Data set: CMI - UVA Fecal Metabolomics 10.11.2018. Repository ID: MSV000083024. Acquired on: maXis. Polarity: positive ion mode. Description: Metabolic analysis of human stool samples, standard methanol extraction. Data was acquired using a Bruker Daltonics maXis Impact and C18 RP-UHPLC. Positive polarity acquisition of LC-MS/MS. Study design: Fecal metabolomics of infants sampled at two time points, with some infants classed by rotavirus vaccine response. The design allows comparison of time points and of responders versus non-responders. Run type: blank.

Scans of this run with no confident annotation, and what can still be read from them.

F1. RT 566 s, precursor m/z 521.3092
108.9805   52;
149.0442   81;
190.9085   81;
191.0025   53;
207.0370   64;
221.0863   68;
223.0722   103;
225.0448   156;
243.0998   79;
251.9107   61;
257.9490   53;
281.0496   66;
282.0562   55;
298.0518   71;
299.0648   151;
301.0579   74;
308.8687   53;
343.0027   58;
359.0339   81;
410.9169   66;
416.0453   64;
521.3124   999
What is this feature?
Unknown.

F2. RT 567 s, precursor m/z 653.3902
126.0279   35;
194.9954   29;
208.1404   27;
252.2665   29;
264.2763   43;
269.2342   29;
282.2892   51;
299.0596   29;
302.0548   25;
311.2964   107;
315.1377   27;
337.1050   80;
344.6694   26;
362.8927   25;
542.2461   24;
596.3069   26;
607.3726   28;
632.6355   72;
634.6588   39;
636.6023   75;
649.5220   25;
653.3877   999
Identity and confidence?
Tentative composition C35H57O11+. This scan alone may not settle the call.

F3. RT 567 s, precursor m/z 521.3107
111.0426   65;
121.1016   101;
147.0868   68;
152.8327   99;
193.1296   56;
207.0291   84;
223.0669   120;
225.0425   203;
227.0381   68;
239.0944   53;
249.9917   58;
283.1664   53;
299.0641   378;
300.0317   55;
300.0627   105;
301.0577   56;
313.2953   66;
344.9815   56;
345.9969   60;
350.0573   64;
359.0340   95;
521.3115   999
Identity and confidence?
Reads as siloxane background ion. This scan alone may not settle the call.

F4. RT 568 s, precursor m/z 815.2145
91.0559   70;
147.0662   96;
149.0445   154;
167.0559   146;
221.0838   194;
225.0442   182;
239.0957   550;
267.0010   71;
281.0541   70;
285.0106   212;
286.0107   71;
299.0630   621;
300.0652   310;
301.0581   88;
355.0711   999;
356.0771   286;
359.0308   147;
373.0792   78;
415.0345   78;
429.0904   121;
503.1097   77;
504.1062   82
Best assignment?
Reads as siloxane background ion.

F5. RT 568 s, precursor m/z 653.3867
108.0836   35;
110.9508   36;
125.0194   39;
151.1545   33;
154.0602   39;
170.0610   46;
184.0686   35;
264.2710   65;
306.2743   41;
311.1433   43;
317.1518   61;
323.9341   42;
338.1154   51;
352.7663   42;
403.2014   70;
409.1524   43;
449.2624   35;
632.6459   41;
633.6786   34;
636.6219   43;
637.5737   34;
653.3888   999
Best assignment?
Tentative composition C35H57O11+. This scan alone may not settle the call.

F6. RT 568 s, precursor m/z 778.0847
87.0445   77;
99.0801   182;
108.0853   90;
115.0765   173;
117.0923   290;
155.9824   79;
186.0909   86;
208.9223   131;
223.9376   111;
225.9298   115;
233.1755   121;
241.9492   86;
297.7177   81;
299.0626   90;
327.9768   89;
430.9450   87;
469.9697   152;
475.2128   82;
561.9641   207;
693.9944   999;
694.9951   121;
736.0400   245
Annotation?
Losses from the precursor: C3H6 to 736.0400. By mass alone: 117.0923 C6H13O2+, 115.0765 C6H11O2+, 87.0445 C4H7O2+.

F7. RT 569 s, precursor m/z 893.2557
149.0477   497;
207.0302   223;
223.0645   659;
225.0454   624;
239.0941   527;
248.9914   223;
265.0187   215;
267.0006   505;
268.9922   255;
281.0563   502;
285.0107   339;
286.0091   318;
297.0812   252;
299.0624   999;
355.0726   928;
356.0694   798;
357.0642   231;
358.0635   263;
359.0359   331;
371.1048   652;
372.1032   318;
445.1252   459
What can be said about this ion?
Reads as siloxane background ion.

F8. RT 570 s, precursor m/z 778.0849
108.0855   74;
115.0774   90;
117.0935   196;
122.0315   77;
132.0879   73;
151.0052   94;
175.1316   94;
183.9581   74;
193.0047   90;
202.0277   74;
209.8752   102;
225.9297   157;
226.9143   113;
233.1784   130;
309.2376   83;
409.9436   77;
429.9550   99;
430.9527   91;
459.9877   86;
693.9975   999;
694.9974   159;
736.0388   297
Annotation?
Losses from the precursor: C3H6 to 736.0388.

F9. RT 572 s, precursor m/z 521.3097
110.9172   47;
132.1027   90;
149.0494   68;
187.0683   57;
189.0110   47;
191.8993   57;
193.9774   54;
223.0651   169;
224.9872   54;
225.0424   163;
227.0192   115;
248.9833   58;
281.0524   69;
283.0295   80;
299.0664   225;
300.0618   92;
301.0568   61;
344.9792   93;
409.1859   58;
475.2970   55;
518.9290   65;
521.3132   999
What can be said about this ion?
Reads as siloxane background ion. This scan alone may not settle the call.

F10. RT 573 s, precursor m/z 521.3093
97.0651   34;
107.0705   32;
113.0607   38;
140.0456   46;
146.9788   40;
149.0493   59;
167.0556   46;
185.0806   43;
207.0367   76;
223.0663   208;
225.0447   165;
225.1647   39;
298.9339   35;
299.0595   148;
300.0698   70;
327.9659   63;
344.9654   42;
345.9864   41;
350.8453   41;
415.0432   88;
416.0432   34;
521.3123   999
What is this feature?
Reads as siloxane background ion. This scan alone may not settle the call.

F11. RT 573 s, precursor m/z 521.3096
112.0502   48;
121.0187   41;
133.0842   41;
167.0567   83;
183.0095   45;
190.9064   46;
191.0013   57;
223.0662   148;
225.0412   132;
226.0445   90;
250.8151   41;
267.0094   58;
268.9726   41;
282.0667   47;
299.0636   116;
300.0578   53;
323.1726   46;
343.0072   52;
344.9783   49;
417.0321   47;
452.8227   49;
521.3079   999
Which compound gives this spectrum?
Reads as siloxane background ion. This scan alone may not settle the call.

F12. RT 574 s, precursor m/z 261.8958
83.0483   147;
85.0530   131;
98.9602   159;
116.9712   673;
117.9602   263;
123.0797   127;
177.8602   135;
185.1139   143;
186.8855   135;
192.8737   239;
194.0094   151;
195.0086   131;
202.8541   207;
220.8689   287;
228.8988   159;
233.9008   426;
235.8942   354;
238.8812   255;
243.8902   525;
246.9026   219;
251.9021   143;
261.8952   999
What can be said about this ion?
Tentative composition C4H2BrNNaO6+. This scan alone may not settle the call. Some main peaks are unassigned, so the spectrum may be mixed.

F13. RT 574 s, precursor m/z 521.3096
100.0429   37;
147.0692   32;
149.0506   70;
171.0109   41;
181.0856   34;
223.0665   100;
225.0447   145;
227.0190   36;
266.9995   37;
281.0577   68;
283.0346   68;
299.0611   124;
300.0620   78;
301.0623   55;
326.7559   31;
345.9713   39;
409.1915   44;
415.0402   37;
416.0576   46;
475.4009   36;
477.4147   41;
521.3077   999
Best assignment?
Reads as siloxane background ion. This scan alone may not settle the call.

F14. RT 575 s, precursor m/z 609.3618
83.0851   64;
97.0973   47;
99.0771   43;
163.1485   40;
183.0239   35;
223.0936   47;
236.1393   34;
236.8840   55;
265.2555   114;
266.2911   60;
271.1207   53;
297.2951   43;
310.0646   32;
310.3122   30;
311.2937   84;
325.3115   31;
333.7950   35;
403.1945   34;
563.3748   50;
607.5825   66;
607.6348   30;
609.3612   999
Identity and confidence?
By mass alone: 163.1485 C12H19+, 83.0851 C6H11+.

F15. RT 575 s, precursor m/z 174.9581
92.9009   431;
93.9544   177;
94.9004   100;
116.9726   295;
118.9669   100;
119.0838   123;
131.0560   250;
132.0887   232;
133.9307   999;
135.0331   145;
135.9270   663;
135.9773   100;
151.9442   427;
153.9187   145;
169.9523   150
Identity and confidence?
Reads as inorganic or metal-containing ion.
